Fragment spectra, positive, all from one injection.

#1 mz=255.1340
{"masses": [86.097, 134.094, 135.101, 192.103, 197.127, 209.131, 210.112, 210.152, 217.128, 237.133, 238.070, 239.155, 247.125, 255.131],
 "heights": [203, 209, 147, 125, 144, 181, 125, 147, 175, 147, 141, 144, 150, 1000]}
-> Best ion formula, uncertain: C12H19N2O4+. This scan alone may not settle the call. Elutes at 112 s.

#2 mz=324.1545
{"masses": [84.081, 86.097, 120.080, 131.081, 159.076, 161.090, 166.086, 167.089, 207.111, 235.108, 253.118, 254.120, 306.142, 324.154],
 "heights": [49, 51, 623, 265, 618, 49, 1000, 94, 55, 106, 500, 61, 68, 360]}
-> [M+H]+ of C15H21N3O5; probably Ala-Ser-Phe, CC(N)C(=O)NC(CO)C(=O)NC(Cc1ccccc1)C(=O)O or a near isomer. Confidence 0.73. Elutes at 113 s.
Annotated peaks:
- 84.081: C5H10N+
- 86.097: C5H12N+
- 120.080: C8H10N+
- 131.081: C5H11N2O2+
- 159.076: C6H11N2O3+
- 166.086: C9H12NO2+
- 207.111: C11H15N2O2+
- 235.108: C12H15N2O3+
- 253.118: C12H17N2O4+
- 306.142: C15H20N3O4+
- 324.154: C15H22N3O5+ precursor
Candidates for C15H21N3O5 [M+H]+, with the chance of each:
- Ala-Ser-Phe, CC(N)C(=O)NC(CO)C(=O)NC(Cc1ccccc1)C(=O)O: 73%
- something else: 27%

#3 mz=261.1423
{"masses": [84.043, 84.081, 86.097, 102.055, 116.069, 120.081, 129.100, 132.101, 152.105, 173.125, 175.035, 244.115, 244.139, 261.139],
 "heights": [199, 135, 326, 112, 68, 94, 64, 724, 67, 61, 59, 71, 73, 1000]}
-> Neutral losses: C5H7NO3 to 132.101. Formula candidates: C11H21N2O5+ 0.64. The first would be C11H20N2O5 as [M+H]+. Under C11H21N2O5+: fragment formulas: 175.035 C5H7N2O5+, 132.101 C6H14NO2+, 120.081 C8H10N+, 116.069 C5H10NO2+, 102.055 C4H8NO2+, 86.097 C5H12N+, 84.081 C5H10N+, 84.043 C4H6NO+. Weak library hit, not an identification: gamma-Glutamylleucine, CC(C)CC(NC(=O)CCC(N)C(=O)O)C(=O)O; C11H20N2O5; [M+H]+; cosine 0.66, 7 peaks. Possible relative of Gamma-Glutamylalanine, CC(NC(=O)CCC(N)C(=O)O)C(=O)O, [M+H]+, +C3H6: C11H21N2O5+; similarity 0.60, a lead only. Elutes at 113 s.

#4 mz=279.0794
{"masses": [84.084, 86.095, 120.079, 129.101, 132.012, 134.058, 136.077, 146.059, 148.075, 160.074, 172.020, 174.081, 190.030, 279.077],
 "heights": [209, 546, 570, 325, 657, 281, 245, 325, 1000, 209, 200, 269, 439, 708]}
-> Likely formula C13H14N2O3S ([M+H]+, ion C13H15N2O3S+). Elutes at 113 s.

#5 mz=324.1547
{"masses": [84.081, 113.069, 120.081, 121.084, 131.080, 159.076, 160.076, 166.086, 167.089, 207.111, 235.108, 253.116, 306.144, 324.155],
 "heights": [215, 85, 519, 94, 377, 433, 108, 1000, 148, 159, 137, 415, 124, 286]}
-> [M+H]+ of C15H21N3O5; probably Ala-Ser-Phe, CC(N)C(=O)NC(CO)C(=O)NC(Cc1ccccc1)C(=O)O or a near isomer. Confidence 0.72. Elutes at 115 s.
Annotated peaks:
- 84.081: C5H10N+
- 120.081: C8H10N+
- 131.080: C5H11N2O2+
- 159.076: C6H11N2O3+
- 166.086: C9H12NO2+
- 207.111: C11H15N2O2+
- 235.108: C12H15N2O3+
- 253.116: C12H17N2O4+
- 306.144: C15H20N3O4+
- 324.155: C15H22N3O5+ precursor
Candidates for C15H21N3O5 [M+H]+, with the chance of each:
- Ala-Ser-Phe, CC(N)C(=O)NC(CO)C(=O)NC(Cc1ccccc1)C(=O)O: 72%
- something else: 28%

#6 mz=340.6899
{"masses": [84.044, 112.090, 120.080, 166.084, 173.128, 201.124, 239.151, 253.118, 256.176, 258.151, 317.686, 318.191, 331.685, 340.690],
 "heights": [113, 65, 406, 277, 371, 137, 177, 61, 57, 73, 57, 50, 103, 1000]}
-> Low-mass fragments fit 120.080 C8H10N+, 84.044 C4H6NO+. Commonly read as 120.080 (phenylalanine immonium), 84.044 (glutamate or glutamine fragment), though other structures fit. No formula scored well. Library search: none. Elutes at 116 s.

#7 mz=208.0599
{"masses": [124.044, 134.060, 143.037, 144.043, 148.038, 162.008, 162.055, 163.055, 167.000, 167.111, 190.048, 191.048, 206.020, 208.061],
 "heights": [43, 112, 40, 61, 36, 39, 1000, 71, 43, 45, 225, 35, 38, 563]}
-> Best ion formula, uncertain: C10H10NO4+. This spectrum alone may not be enough to confirm it. Confidence 0.53. Elutes at 118 s.
Annotated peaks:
- 134.060: C8H8NO+
- 162.055: C9H8NO2+
- 190.048: C10H8NO3+
- 208.061: C10H10NO4+ precursor

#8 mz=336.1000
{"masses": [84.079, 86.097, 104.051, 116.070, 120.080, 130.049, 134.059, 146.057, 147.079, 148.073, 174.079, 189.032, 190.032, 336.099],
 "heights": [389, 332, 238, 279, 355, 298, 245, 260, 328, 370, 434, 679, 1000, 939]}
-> Likely formula C15H17N3O4S ([M+H]+, ion C15H18N3O4S+). Class: Carboxylic acids and derivatives. This scan alone may not settle the call. Confidence 0.87. Elutes at 118 s.
Annotated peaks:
- 116.070: C5H10NO2+
- 120.080: C8H10N+
- 130.049: C5H8NO3+
- 134.059: C8H8NO+
- 147.079: C10H11O+
- 174.079: C10H10N2O+•
- 190.032: C10H8NOS+
- 336.099: C15H18N3O4S+ precursor
Candidates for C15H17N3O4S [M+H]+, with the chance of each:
- O=C(O)CNC(=O)C1CSC(Cc2c[nH]c3ccc(O)cc23)N1 (in silico): 18%
- something else: 82%

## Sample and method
Species: Mus musculus
Mass spectrometer: maXis
Health: autism spectrum disorder model
Title: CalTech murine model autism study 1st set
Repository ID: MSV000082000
